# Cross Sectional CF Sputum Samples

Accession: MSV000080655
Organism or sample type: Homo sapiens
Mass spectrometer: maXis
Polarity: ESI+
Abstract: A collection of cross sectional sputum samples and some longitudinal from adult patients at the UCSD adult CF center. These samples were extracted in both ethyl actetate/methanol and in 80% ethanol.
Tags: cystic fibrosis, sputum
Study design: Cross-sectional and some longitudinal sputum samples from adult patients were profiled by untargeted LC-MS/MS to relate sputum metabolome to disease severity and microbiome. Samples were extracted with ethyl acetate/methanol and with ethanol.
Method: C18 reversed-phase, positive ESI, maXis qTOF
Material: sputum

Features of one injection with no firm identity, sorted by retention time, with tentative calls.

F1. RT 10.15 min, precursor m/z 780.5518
[184.062, 100%]
[780.548, 24%] = precursor
[721.474, 22%] = C39H71NaO8P+ loss of C3H9N
[146.967, 19%]
[597.485, 15%]
[722.478, 13%]
[598.483, 11%]
[575.497, 10%]
[363.277, 5%]
[83.076, 5%]
[411.197, 5%]
[122.113, 4%]
[319.312, 4%]
[69.895, 4%]
[151.159, 4%]
[549.051, 4%]
[352.890, 4%]
[362.259, 4%]
[47.933, 4%]
[700.996, 4%]
[97.959, 4%]
[124.984, 4%]
[666.487, 4%]
[357.062, 4%]
[638.576, 4%]
[283.185, 4%]
[216.912, 4%]
[297.084, 4%]
ID: Likely formula C42H80NO8P ([M+Na]+, ion C42H80NNaO8P+). Likely class: Glycerophospholipids. Confidence 0.72.

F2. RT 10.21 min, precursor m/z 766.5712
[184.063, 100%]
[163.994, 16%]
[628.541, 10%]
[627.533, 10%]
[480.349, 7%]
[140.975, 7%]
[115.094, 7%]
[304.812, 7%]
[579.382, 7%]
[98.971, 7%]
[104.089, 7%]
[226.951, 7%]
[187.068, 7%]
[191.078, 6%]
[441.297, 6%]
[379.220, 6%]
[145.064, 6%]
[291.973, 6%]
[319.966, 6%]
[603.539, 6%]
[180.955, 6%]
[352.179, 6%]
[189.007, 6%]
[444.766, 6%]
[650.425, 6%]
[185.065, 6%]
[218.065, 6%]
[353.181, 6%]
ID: Best ion formula, uncertain: C44H81NO7P+. A better scan would help confirm this.

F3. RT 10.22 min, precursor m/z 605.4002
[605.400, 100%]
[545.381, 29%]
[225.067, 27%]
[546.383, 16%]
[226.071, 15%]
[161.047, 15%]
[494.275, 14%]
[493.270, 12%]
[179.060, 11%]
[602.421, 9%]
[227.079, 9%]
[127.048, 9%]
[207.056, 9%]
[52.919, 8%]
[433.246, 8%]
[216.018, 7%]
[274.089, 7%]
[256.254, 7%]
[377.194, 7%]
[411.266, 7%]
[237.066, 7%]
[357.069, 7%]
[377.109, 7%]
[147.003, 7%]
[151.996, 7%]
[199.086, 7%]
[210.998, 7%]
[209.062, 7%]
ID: Best ion formula, uncertain: C33H58NaO8+. A better scan would help confirm this.

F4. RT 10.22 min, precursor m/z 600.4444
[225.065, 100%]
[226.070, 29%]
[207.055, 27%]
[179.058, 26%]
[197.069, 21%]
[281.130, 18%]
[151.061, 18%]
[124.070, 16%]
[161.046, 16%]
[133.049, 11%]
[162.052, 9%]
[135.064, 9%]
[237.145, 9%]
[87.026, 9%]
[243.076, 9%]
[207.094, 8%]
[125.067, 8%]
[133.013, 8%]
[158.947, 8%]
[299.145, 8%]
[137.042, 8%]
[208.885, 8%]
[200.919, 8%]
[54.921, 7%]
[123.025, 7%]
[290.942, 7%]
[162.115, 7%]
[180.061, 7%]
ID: Best ion formula, uncertain: C33H62NO8+. A better scan would help confirm this.

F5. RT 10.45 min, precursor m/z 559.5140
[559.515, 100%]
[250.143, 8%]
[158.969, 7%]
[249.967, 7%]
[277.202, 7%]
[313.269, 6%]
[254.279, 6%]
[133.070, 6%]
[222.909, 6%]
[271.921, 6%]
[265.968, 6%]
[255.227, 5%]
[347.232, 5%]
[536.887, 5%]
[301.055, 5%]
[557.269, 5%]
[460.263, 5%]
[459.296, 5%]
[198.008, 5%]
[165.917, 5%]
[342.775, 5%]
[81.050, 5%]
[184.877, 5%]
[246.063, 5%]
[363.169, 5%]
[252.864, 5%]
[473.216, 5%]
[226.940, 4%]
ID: Best ion formula, uncertain: C34H68N2NaO2+. This ion alone may not settle the call.

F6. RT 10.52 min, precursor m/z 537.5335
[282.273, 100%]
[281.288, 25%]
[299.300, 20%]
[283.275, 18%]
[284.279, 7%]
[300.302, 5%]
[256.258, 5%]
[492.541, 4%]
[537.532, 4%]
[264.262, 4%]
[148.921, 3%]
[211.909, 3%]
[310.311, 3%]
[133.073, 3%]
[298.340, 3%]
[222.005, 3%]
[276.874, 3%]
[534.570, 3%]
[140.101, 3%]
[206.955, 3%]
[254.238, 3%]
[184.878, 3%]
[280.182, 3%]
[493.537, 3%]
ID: Best ion formula, uncertain: C34H69N2O2+. A better scan would help confirm this. Much of the strong signal is not assigned to this ion.

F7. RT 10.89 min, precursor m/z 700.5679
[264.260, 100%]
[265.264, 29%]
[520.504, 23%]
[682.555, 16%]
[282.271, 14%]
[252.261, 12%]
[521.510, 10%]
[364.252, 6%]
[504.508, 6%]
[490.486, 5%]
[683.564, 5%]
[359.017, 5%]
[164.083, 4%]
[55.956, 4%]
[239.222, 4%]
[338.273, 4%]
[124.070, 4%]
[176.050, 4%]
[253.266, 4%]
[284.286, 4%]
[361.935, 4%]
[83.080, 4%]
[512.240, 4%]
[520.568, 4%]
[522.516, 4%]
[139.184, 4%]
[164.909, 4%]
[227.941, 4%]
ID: Ion formula C40H78NO8+; adduct and structure open. A better scan would help confirm this. Much of the strong signal is not assigned to this ion.

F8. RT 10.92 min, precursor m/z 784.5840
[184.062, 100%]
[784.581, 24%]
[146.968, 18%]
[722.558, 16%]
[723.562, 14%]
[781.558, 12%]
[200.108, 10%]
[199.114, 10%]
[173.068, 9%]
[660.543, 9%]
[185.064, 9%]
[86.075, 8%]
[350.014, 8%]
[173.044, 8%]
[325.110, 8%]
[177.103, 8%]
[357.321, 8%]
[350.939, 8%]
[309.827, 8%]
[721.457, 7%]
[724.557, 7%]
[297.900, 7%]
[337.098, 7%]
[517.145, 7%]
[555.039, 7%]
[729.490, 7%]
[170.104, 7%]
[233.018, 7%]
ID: Best ion formula, uncertain: C44H83NO8P+. A better scan would help confirm this.

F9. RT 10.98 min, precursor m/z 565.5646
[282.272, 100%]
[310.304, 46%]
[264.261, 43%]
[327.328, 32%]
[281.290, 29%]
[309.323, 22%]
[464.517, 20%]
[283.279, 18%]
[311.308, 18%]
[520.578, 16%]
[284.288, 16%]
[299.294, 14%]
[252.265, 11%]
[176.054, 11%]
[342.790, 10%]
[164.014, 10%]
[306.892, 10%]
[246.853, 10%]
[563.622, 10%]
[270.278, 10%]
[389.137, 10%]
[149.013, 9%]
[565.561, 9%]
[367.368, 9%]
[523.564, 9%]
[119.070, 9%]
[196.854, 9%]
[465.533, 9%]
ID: Best ion formula, uncertain: C36H73N2O2+. The call may need more than this one scan. Much of the strong signal is not assigned to this ion.

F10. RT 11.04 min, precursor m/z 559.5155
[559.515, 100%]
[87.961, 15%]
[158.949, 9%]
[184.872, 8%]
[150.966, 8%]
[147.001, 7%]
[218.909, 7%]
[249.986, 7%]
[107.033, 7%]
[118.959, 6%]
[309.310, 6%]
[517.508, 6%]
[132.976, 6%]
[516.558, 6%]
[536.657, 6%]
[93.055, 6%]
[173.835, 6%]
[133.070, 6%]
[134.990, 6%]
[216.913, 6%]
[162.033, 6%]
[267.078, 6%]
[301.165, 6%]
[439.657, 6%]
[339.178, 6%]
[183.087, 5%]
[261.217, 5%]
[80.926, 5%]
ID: Best ion formula, uncertain: C34H68N2NaO2+. This ion alone may not settle the call.

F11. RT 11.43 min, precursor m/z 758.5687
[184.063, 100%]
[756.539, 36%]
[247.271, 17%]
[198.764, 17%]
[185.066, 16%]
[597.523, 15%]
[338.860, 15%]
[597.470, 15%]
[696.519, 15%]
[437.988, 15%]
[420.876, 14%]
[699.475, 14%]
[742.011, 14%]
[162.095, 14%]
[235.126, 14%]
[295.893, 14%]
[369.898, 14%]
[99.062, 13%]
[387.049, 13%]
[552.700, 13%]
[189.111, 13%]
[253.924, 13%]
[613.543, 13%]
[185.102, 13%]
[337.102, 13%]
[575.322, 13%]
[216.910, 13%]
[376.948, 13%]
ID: Best ion formula, uncertain: C42H81NO8P+. A better scan would help confirm this. Much of the strong signal is not assigned to this ion.

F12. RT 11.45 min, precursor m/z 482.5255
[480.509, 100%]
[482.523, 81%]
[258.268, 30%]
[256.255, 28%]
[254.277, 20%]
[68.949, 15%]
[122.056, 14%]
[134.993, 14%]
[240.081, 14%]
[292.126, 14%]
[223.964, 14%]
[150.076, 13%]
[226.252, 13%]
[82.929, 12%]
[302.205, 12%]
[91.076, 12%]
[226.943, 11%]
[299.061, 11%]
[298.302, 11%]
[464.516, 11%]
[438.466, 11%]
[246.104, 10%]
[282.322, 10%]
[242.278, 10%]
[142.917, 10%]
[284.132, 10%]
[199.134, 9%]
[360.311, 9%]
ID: Neutral losses: H2O to 464.516.

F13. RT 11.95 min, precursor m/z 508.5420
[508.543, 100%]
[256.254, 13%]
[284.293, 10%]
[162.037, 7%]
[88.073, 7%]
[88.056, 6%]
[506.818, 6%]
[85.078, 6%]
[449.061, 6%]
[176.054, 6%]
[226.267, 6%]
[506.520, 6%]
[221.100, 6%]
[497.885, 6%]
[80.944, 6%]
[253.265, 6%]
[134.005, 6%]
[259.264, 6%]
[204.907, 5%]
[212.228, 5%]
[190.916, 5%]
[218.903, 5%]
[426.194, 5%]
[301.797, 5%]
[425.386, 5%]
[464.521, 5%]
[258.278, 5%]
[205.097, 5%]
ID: Best ion formula, uncertain: C34H70NO+. A better scan would help confirm this.

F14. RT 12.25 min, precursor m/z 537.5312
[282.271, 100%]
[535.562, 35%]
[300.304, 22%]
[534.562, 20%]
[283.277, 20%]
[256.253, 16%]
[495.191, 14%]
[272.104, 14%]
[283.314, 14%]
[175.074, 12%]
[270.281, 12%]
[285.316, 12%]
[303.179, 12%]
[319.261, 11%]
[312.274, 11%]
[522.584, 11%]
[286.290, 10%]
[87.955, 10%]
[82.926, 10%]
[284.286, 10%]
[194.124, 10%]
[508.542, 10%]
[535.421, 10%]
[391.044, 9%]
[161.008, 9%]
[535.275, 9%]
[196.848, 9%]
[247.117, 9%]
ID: Best ion formula, uncertain: C34H69N2O2+. A better scan would help confirm this. Much of the strong signal is not assigned to this ion.

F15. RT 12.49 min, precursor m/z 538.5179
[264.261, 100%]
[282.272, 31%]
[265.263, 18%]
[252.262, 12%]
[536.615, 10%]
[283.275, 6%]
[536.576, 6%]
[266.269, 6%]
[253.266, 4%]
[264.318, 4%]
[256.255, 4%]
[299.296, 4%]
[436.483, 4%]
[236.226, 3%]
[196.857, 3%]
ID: Ion formula C34H68NO3+; adduct and structure open. A better scan would help confirm this. Much of the strong signal is not assigned to this ion.

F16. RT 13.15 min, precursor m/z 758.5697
[184.062, 100%] = C8H10NO4+
[758.562, 18%] = precursor
[226.939, 13%]
[216.914, 10%]
[120.857, 9%]
[86.080, 8%]
[717.483, 8%]
[208.887, 7%]
[425.882, 7%]
[226.793, 7%]
[87.031, 7%]
[90.959, 7%] = CO3P+
[146.968, 7%]
[352.892, 7%]
[134.990, 6%]
[218.904, 6%]
[259.094, 6%] = C8H20O7P+
[315.035, 6%]
[369.783, 6%]
[98.053, 6%]
[185.065, 6%]
[300.069, 6%]
[137.843, 6%]
[227.943, 6%]
[154.998, 6%]
[301.893, 6%]
[470.431, 6%]
[571.475, 6%]
ID: Best ion formula, uncertain: C42H81NO8P+. Confidence 0.66.

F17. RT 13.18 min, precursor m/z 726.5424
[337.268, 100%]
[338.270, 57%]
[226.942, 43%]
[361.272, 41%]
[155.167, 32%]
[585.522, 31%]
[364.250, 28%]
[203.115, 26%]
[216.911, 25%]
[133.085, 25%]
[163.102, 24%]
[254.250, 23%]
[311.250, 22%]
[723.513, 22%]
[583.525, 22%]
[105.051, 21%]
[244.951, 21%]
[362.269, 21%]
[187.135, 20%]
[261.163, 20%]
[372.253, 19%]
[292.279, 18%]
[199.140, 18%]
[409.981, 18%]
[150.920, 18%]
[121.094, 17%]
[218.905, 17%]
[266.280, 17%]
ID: Best ion formula, uncertain: C41H77NO7P+.

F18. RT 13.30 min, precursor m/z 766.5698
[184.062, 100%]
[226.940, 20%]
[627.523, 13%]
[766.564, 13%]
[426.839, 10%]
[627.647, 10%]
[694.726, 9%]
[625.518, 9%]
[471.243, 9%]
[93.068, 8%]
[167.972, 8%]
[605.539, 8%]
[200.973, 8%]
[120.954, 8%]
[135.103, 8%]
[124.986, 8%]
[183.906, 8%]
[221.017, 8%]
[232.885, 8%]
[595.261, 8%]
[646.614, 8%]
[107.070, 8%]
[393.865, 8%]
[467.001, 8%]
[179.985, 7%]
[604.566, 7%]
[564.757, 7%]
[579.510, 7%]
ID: Best ion formula, uncertain: C44H81NO7P+. A better scan would help confirm this. Much of the strong signal is not assigned to this ion.
